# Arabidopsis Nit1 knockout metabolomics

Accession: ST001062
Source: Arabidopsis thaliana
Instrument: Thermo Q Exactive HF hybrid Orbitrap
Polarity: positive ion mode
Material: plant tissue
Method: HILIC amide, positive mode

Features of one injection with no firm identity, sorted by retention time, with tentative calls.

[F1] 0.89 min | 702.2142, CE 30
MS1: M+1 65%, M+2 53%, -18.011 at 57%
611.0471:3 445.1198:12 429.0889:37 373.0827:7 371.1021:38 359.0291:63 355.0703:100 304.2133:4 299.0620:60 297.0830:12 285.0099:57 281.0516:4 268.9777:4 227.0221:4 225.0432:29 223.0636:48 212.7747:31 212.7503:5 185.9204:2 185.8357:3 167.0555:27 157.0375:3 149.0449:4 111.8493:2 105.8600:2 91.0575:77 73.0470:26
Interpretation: Likely siloxane background ion.

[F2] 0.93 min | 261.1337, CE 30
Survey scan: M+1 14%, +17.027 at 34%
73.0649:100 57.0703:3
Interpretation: Tentative composition C12H21O6+.
Annotated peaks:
- 73.0649 C4H9O+

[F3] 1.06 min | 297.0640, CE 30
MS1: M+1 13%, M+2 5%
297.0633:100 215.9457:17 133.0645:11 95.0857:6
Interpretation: C14H14KN2O3+; most likely C14H14N2O3 as [M+K]+. No structure assigned. This ion alone may not settle the call.
Annotated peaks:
- 297.0633 C14H14KN2O3+ (precursor)
- 133.0645 C9H9O+
- 95.0857 C7H11+

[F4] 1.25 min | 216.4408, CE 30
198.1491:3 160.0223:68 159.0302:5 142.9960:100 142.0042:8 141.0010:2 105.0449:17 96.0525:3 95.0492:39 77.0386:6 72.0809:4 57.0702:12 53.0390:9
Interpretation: No confident match or formula.

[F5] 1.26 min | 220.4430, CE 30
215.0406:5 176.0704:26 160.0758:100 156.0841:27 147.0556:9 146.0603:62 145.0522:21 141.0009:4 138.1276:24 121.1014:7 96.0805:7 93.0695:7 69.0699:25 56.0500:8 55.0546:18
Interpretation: Unknown.

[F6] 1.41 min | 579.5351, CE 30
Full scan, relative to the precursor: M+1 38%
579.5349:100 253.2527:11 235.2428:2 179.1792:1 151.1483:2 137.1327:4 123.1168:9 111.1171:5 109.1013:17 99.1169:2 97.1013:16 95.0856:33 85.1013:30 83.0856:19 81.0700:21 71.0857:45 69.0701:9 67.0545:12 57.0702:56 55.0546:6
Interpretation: C37H71O4+; most likely C37H72O5 as [M+H-H2O]+. No structure assigned.
Annotated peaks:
- 579.5349 C37H71O4+ (precursor)
- 253.2527 C17H33O+
- 137.1327 C10H17+
- 123.1168 C9H15+
- 111.1171 C8H15+
- 109.1013 C8H13+
- 97.1013 C7H13+
- 95.0856 C7H11+
- 85.1013 C6H13+
- 83.0856 C6H11+
- 81.0700 C6H9+
- 71.0857 C5H11+
- 69.0701 C5H9+
- 67.0545 C5H7+
- 57.0702 C4H9+
- 55.0546 C4H7+

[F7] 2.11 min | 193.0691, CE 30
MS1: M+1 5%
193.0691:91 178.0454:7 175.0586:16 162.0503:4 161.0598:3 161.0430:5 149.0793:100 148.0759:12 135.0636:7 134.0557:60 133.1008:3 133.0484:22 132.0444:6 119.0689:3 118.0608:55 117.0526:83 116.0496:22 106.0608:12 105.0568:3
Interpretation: Neutral losses: H2O to 175.0586, CO2 to 149.0793, C2H4O2 to 133.0484.

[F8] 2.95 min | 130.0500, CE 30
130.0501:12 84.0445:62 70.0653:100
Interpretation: C5H8NO3+; most likely C5H7NO3 as [M+H]+. No structure assigned. The spectrum may be mixed.
Annotated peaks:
- 130.0501 C5H8NO3+ (precursor)
- 84.0445 C4H6NO+

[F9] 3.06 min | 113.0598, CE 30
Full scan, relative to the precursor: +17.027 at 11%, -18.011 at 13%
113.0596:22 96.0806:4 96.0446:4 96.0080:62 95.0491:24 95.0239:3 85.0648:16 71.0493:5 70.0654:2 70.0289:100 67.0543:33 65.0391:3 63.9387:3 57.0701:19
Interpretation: C6H9O2+; most likely C6H8O2 as [M+H]+. No structure assigned.

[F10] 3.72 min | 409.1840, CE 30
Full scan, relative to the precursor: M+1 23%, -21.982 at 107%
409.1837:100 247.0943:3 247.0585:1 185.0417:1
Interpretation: Tentative composition C19H30NaO8+.
Annotated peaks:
- 409.1837 C19H30NaO8+ (precursor)
- 247.0943 C12H16NaO4+
- 247.0585 C11H12NaO5+
- 185.0417 C6H10NaO5+

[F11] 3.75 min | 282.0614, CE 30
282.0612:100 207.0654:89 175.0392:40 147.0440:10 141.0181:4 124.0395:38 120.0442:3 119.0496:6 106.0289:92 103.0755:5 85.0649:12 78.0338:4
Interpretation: Tentative composition C12H12NO7+. The spectrum may be mixed.
Possible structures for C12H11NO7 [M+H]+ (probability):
- O=C1OC(C(O)COC(=O)c2cccnc2)C(O)=C1O, p=17%
- O=C1OC(C(O)CO)C(OC(=O)c2cccnc2)=C1O, p=14%
- not listed, p=69%
Annotated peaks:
- 282.0612 C12H12NO7+ (precursor)
- 207.0654 C11H11O4+
- 175.0392 C10H7O3+
- 147.0440 C9H7O2+
- 141.0181 C6H5O4+
- 124.0395 C6H6NO2+
- 119.0496 C8H7O+
- 106.0289 C6H4NO+
- 78.0338 C5H4N+

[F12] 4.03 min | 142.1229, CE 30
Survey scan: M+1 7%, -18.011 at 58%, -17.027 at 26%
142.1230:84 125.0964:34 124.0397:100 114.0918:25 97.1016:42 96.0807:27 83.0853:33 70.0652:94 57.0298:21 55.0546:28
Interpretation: Ion formula C8H16NO+; adduct and structure open.
Possible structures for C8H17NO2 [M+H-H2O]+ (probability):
- Pregabalin, CC(C)CC(CN)CC(=O)O, p=18%
- 3-aminooctanoic acid, CCCCCC(N)CC(=O)O, p=3%
- not listed, p=79%
Annotated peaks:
- 142.1230 C8H16NO+ (precursor)
- 125.0964 C8H13O+
- 114.0918 C6H12NO+
- 97.1016 C7H13+
- 96.0807 C6H10N+
- 83.0853 C6H11+
- 70.0652 C4H8N+
- 55.0546 C4H7+

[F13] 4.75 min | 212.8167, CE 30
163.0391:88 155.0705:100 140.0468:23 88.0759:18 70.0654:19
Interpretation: No confident match or formula.

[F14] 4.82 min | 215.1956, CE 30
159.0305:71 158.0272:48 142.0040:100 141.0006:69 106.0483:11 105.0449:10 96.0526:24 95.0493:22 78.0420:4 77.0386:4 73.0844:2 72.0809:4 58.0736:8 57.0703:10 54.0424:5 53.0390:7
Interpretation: No confident match or formula. The spectrum may be mixed.

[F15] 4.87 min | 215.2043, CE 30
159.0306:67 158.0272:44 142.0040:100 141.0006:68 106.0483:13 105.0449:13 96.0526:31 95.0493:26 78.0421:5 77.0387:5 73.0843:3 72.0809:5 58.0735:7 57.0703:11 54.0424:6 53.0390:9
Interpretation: Unassigned. The spectrum may be mixed.

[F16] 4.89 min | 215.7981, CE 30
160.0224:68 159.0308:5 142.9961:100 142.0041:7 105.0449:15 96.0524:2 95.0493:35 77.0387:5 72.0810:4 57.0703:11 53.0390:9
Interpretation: Unknown. The spectrum may be mixed.

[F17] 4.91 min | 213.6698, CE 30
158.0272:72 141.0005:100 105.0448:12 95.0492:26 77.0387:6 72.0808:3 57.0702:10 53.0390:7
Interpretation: Unassigned.

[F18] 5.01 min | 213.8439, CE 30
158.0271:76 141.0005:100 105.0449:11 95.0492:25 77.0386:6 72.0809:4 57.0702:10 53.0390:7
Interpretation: Unknown. The spectrum may be mixed.

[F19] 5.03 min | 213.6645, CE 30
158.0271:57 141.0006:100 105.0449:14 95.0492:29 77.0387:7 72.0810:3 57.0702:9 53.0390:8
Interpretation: Unassigned.
